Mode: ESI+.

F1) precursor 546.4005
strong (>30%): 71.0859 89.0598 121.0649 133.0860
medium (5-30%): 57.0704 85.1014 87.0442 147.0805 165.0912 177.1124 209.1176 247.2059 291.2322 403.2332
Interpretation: Tentatively CCCCCCCCCc1ccc(OCCOCCOCCOCCOCCOCCOCCO)cc1 or a related isomer (C29H52O8, [M+NH4]+). RT 682 s.
Peak formulas, by exact mass: 57.0704 = C4H9+ | 71.0859 = C5H11+ | 85.1014 = C6H13+ | 87.0442 = C4H7O2+ | 121.0649 = C8H9O+ | 147.0805 = C10H11O+ | 165.0912 = C10H13O2+ | 209.1176 = C12H17O3+ | 247.2059 = C17H27O+ | 291.2322 = C19H31O2+ | 403.2332 = C20H35O8+
Ranked candidates for C29H52O8 [M+NH4]+: CCCCCCCCCc1ccc(OCCOCCOCCOCCOCCOCCOCCO)cc1, p=22% | CCCCCCC(C)(C)c1ccc(OCCOCCOCCOCCOCCOCCOCCO)cc1, p=18% | something else, p=60%

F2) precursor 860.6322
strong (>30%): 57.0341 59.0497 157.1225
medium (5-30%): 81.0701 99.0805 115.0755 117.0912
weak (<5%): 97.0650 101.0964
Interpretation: By mass alone: 157.1225 C9H17O2+, 117.0912 C6H13O2+, 115.0755 C6H11O2+, 99.0805 C6H11O+, 81.0701 C6H9+, 59.0497 C3H7O+, 57.0341 C3H5O+. RT 683 s.

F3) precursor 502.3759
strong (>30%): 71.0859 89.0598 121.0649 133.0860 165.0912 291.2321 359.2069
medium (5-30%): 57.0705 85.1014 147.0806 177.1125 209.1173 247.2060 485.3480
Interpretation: Tentatively CCCCCCCCCc1ccc(OCCOCCOCCOCCOCCOCCO)cc1 or a related isomer (C27H48O7, [M+NH4]+). RT 684 s.
Peak formulas, by exact mass: 57.0705 = C4H9+ | 71.0859 = C5H11+ | 85.1014 = C6H13+ | 121.0649 = C8H9O+ | 147.0806 = C10H11O+ | 165.0912 = C10H13O2+ | 209.1173 = C12H17O3+ | 247.2060 = C17H27O+ | 359.2069 = C18H31O7+ | 485.3480 = C27H49O7+ loss of NH3
Ranked candidates for C27H48O7 [M+NH4]+: CCCCCCCCCc1ccc(OCCOCCOCCOCCOCCOCCO)cc1, p=19% | CCCCCCC(C)(C)c1ccc(OCCOCCOCCOCCOCCOCCO)cc1, p=6% | CCCCCCCCCc1ccccc1OCCOCCOCCOCCOCCOCCO, p=3% | something else, p=72%

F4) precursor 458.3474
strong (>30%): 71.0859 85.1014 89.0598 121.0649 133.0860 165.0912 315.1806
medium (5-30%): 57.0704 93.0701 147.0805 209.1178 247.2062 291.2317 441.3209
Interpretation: Tentatively CCCCCCCCCc1ccc(OCCOCCOCCOCCOCCO)cc1 or a related isomer (C25H44O6, [M+NH4]+). RT 684 s.
Peak formulas, by exact mass: 57.0704 = C4H9+ | 71.0859 = C5H11+ | 85.1014 = C6H13+ | 93.0701 = C7H9+ | 121.0649 = C8H9O+ | 147.0805 = C10H11O+ | 165.0912 = C10H13O2+ | 209.1178 = C12H17O3+ | 247.2062 = C17H27O+ | 315.1806 = C16H27O6+ | 441.3209 = C25H45O6+ loss of NH3
Ranked candidates for C25H44O6 [M+NH4]+: CCCCCCC(C)(C)c1ccc(OCCOCCOCCOCCOCCO)cc1, p=28% | CCCCCCCCCc1ccc(OCCOCCOCCOCCOCCO)cc1, p=14% | something else, p=58%

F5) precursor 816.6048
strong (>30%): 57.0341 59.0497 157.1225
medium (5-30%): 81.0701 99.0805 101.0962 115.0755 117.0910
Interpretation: Best ion formula, uncertain: C41H86NO14+. RT 685 s.
Peak formulas, by exact mass: 57.0341 = C3H5O+ | 59.0497 = C3H7O+ | 81.0701 = C6H9+ | 99.0805 = C6H11O+ | 101.0962 = C6H13O+ | 115.0755 = C6H11O2+ | 117.0910 = C6H13O2+ | 157.1225 = C9H17O2+

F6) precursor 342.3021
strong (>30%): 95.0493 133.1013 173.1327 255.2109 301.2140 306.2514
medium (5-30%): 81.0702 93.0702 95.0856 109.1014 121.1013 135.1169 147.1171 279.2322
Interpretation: Best ion formula, uncertain: C20H40NO3+. A better scan would help confirm this. RT 687 s.
Peak formulas, by exact mass: 81.0702 = C6H9+ | 93.0702 = C7H9+ | 95.0493 = C6H7O+ | 95.0856 = C7H11+ | 109.1014 = C8H13+ | 121.1013 = C9H13+ | 133.1013 = C10H13+ | 135.1169 = C10H15+ | 147.1171 = C11H15+ | 173.1327 = C13H17+ | 279.2322 = C18H31O2+ loss of C2H9NO

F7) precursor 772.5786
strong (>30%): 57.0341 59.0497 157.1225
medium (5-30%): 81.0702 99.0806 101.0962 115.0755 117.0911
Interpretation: Likely formula C39H78O13 ([M+NH4]+, ion C39H82NO13+). RT 687 s.
Peak formulas, by exact mass: 57.0341 = C3H5O+ | 59.0497 = C3H7O+ | 81.0702 = C6H9+ | 99.0806 = C6H11O+ | 101.0962 = C6H13O+ | 115.0755 = C6H11O2+ | 117.0911 = C6H13O2+ | 157.1225 = C9H17O2+
Ranked candidates for C39H78O13 [M+NH4]+: C=CCOCC(C)OCC(C)OCC(C)OCC(C)OCC(C)OCC(C)OCC(C)OCC(C)OCC(C)OCC(C)OCC(C)OCC(C)O (in silico), p=13% | C=CCOC(C)COC(C)COC(C)COC(C)COC(C)COC(C)COC(C)COC(C)COC(C)COC(C)COC(C)COC(C)CO (in silico), p=6% | something else, p=81%

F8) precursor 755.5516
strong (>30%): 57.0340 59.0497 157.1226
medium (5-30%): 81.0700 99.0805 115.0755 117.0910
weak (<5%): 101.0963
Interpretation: Best ion formula, uncertain: C39H79O13+. This ion alone may not settle the call. RT 687 s.
Peak formulas, by exact mass: 57.0340 = C3H5O+ | 59.0497 = C3H7O+ | 81.0700 = C6H9+ | 99.0805 = C6H11O+ | 101.0963 = C6H13O+ | 115.0755 = C6H11O2+ | 117.0910 = C6H13O2+ | 157.1226 = C9H17O2+

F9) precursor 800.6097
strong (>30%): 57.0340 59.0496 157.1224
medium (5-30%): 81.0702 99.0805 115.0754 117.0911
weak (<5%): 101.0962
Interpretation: Best ion formula, uncertain: C41H86NO13+. RT 687 s.
Peak formulas, by exact mass: 57.0340 = C3H5O+ | 59.0496 = C3H7O+ | 81.0702 = C6H9+ | 99.0805 = C6H11O+ | 101.0962 = C6H13O+ | 115.0754 = C6H11O2+ | 117.0911 = C6H13O2+ | 157.1224 = C9H17O2+

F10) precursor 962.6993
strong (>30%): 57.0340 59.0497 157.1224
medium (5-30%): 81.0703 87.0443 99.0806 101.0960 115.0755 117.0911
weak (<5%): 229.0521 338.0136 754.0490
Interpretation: By mass alone: 157.1224 C9H17O2+, 117.0911 C6H13O2+, 115.0755 C6H11O2+, 101.0960 C6H13O+, 99.0806 C6H11O+, 87.0443 C4H7O2+, 81.0703 C6H9+, 59.0497 C3H7O+, 57.0340 C3H5O+. RT 690 s.

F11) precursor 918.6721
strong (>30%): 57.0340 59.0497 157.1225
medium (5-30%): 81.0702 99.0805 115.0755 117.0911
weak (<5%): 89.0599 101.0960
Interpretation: By mass alone: 157.1225 C9H17O2+, 117.0911 C6H13O2+, 115.0755 C6H11O2+, 99.0805 C6H11O+, 81.0702 C6H9+, 59.0497 C3H7O+, 57.0340 C3H5O+. RT 691 s.

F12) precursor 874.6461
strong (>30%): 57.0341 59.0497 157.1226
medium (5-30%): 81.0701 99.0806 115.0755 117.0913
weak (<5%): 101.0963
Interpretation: By mass alone: 157.1226 C9H17O2+, 117.0913 C6H13O2+, 115.0755 C6H11O2+, 99.0806 C6H11O+, 81.0701 C6H9+, 59.0497 C3H7O+, 57.0341 C3H5O+. RT 693 s.

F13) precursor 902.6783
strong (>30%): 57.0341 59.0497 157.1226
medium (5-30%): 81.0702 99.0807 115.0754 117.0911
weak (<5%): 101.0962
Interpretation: By mass alone: 157.1226 C9H17O2+, 117.0911 C6H13O2+, 115.0754 C6H11O2+, 99.0807 C6H11O+, 81.0702 C6H9+, 59.0497 C3H7O+, 57.0341 C3H5O+. RT 693 s.

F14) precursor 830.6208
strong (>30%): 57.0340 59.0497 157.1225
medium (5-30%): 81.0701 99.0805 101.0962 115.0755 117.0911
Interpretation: Best ion formula, uncertain: C42H88NO14+. RT 696 s.
Peak formulas, by exact mass: 57.0340 = C3H5O+ | 59.0497 = C3H7O+ | 81.0701 = C6H9+ | 99.0805 = C6H11O+ | 101.0962 = C6H13O+ | 115.0755 = C6H11O2+ | 117.0911 = C6H13O2+ | 157.1225 = C9H17O2+
Ranked candidates for C42H84O14 [M+NH4]+: C=CCOCC(C)OCC(C)OCC(C)OCC(C)OCC(C)OCC(C)OCC(C)OCC(C)OCC(C)OCC(C)OCC(C)OCC(C)OCC(C)O (in silico), p=8% | C=CCOC(C)COC(C)COC(C)COC(C)COC(C)COC(C)COC(C)COC(C)COC(C)COC(C)COC(C)COC(C)COC(C)CO (in silico), p=5% | something else, p=87%

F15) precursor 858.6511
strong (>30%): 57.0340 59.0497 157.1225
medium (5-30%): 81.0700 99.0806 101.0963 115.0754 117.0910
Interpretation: Best ion formula, uncertain: C44H92NO14+. RT 696 s.
Peak formulas, by exact mass: 57.0340 = C3H5O+ | 59.0497 = C3H7O+ | 81.0700 = C6H9+ | 99.0806 = C6H11O+ | 101.0963 = C6H13O+ | 115.0754 = C6H11O2+ | 117.0910 = C6H13O2+ | 157.1225 = C9H17O2+
Ranked candidates for C44H88O14 [M+NH4]+: C=CCOC(C)COC(C)COC(C)COC(C)COC(C)COC(C)COC(C)COC(C)COC(C)COC(C)COC(C)COC(C)COC(C)COCC (in silico), p=16% | something else, p=84%

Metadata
Acquired on: Q Exactive
Study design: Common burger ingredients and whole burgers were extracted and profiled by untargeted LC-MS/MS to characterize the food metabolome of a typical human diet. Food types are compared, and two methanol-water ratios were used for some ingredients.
Extract: methanol-water 1:1
Method: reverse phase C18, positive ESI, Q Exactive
Material: Burger
Project: Burger ingredients common human diet
